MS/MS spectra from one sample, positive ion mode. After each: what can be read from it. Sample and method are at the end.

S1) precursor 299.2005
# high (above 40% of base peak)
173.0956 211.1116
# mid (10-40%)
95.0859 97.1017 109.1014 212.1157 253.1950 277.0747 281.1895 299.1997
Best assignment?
Low-mass fragments fit 109.1014 C8H13+, 97.1017 C7H13+, 95.0859 C7H11+. Eluted at 263 s.

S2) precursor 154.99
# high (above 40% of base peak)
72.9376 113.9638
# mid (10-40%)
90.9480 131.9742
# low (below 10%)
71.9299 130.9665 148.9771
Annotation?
Reads as inorganic or metal-containing ion. Eluted at 269 s.

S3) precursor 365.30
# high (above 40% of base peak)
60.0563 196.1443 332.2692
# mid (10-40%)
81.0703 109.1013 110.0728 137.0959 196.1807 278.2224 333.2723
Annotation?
Low-mass fragments fit 137.0959 C9H13O+, 109.1013 C8H13+, 81.0703 C6H9+. Eluted at 262 s.

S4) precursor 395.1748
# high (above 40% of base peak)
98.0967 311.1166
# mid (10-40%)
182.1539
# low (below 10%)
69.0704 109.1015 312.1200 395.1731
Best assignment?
Low-mass fragments fit 98.0967 C6H12N+. Eluted at 267 s.

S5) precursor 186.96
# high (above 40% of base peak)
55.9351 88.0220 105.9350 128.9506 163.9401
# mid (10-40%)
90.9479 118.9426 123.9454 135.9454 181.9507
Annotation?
Reads as inorganic or metal-containing ion. Eluted at 267 s.

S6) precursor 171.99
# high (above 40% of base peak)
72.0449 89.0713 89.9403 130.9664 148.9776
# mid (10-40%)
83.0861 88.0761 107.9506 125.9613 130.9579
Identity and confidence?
Reads as inorganic or metal-containing ion. Eluted at 265 s.

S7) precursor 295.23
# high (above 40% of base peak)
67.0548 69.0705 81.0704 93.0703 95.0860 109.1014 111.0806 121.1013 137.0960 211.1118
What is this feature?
Low-mass fragments fit 95.0860 C7H11+, 93.0703 C7H9+, 81.0704 C6H9+, 69.0705 C5H9+, 67.0548 C5H7+. Eluted at 273 s.

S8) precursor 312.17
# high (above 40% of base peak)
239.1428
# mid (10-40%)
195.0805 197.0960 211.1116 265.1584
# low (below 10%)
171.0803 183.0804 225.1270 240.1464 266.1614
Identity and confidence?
Unassigned. Eluted at 280 s.

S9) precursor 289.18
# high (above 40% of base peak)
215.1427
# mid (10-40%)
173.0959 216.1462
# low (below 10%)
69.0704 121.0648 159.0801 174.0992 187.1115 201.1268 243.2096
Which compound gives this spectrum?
Low-mass fragments fit 121.0648 C8H9O+, 69.0704 C5H9+. Eluted at 266 s.

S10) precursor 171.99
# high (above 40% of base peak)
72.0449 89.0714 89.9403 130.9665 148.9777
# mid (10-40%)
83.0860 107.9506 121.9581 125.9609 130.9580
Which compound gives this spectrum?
Reads as inorganic or metal-containing ion. Eluted at 277 s.

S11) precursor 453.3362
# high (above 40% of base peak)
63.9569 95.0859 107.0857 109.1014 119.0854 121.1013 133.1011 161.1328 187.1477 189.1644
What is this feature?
Low-mass fragments fit 161.1328 C12H17+, 133.1011 C10H13+, 119.0854 C9H11+, 109.1014 C8H13+, 107.0857 C8H11+, 95.0859 C7H11+. Eluted at 275 s.

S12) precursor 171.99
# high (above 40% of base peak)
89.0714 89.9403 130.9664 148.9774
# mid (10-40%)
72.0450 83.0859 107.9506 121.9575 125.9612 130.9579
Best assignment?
Reads as inorganic or metal-containing ion. Eluted at 260 s.

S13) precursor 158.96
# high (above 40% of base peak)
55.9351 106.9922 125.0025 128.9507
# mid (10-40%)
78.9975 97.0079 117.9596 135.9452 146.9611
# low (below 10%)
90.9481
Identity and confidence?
Probably not a sample metabolite as such: calcium adduct ion, CaC4H2NO2Na+. Eluted at 263 s.

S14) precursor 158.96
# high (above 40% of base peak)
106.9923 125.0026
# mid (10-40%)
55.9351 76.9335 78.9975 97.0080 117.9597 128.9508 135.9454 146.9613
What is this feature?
Probably not a sample metabolite as such: calcium adduct ion, CaC4H2NO2Na+. Eluted at 281 s.

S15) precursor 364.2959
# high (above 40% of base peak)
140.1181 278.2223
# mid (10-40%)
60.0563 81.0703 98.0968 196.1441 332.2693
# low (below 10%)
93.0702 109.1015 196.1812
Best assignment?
Low-mass fragments fit 140.1181 C7H14N3+, 109.1015 C8H13+, 98.0968 C6H12N+, 93.0702 C7H9+, 81.0703 C6H9+. Eluted at 264 s.

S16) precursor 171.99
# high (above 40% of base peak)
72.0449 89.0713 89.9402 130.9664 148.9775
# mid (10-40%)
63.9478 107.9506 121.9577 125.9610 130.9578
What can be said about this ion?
Reads as inorganic or metal-containing ion. Eluted at 269 s.

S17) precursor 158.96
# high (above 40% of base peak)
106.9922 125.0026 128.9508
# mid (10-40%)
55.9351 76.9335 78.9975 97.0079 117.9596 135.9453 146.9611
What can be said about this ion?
Probably not a sample metabolite as such: calcium adduct ion, CaC4H2NO2Na+. Eluted at 277 s.

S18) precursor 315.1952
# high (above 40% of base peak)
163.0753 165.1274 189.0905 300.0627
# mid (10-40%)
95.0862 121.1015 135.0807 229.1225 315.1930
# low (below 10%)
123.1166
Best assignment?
Low-mass fragments fit 165.1274 C11H17O+, 135.0807 C9H11O+, 123.1166 C9H15+, 95.0862 C7H11+. Eluted at 265 s.

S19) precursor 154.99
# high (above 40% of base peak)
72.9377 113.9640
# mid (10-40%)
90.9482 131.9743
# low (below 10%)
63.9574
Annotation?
Reads as inorganic or metal-containing ion. Eluted at 272 s.

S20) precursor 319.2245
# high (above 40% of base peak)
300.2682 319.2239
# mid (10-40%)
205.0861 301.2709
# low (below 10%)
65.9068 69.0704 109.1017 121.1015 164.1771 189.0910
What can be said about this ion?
Low-mass fragments fit 109.1017 C8H13+, 69.0704 C5H9+. Eluted at 268 s.

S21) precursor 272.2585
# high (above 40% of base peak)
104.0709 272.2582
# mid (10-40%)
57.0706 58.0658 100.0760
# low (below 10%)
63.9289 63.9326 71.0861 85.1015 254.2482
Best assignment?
Low-mass fragments fit 104.0709 C4H10NO2+, 100.0760 C5H10NO+, 85.1015 C6H13+, 71.0861 C5H11+. Eluted at 273 s.

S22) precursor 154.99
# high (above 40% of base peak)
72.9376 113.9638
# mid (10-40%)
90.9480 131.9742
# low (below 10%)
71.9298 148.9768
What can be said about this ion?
Reads as inorganic or metal-containing ion. Eluted at 276 s.

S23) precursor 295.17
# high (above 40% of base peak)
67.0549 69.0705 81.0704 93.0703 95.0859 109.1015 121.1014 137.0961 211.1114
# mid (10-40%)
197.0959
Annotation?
Low-mass fragments fit 137.0961 C9H13O+, 109.1015 C8H13+, 95.0859 C7H11+, 93.0703 C7H9+, 81.0704 C6H9+, 69.0705 C5H9+, 67.0549 C5H7+. Eluted at 272 s.

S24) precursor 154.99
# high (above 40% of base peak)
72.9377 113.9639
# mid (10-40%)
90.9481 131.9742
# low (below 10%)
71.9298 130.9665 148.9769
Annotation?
Reads as inorganic or metal-containing ion. Eluted at 262 s.

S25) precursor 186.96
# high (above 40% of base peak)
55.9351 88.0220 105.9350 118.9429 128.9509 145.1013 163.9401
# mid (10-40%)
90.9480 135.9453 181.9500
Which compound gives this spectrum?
Reads as inorganic or metal-containing ion. Eluted at 262 s.

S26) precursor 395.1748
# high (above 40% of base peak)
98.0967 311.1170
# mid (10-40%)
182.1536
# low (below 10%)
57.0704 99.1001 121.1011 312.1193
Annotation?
Low-mass fragments fit 98.0967 C6H12N+. Eluted at 260 s.

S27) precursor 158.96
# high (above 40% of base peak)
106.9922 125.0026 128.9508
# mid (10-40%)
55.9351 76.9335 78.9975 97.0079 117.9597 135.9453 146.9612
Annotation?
Probably not a sample metabolite as such: calcium adduct ion, CaC4H2NO2Na+. Eluted at 274 s.

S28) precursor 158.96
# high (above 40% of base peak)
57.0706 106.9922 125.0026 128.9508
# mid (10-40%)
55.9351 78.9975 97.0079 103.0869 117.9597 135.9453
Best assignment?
Probably not a sample metabolite as such: calcium adduct ion, CaC4H2NO2Na+. Eluted at 270 s.

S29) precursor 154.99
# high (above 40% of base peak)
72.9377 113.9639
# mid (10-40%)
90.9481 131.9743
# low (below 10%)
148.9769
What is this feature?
Reads as inorganic or metal-containing ion. Eluted at 279 s.

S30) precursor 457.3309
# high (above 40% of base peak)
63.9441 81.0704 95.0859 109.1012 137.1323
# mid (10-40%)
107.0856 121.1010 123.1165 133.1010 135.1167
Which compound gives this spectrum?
Low-mass fragments fit 137.1323 C10H17+, 133.1010 C10H13+, 123.1165 C9H15+, 109.1012 C8H13+, 107.0856 C8H11+, 95.0859 C7H11+, 81.0704 C6H9+. Eluted at 275 s.

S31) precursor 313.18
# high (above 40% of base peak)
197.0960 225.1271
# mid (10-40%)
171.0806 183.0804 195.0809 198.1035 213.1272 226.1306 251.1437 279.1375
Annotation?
No annotation. Eluted at 272 s.

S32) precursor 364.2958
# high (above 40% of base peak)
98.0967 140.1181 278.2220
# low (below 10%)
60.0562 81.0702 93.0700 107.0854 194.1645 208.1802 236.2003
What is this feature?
Low-mass fragments fit 140.1181 C7H14N3+, 98.0967 C6H12N+, 81.0702 C6H9+. Eluted at 268 s.

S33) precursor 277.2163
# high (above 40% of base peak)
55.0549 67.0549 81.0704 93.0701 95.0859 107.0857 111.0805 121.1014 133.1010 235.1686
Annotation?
Low-mass fragments fit 133.1010 C10H13+, 111.0805 C7H11O+, 107.0857 C8H11+, 95.0859 C7H11+, 93.0701 C7H9+, 81.0704 C6H9+, 67.0549 C5H7+. Eluted at 269 s.

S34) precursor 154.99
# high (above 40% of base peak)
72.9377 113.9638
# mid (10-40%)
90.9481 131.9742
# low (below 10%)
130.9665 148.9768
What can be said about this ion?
Reads as inorganic or metal-containing ion. Eluted at 265 s.

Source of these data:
Sample origin: Euphorbiaceae
Instrument: Q-Exactive Plus
Preparation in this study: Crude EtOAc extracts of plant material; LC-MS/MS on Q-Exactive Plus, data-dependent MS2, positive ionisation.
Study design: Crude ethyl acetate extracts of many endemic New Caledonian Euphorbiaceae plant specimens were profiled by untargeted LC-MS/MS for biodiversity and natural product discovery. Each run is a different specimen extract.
This injection: material: plant crude extract; extract: ethyl acetate; method: Q-Exactive Plus, ddMS2, positive mode; setting: New Caledonia
Title: New Caledonian Euphorbiaceae part2
Repository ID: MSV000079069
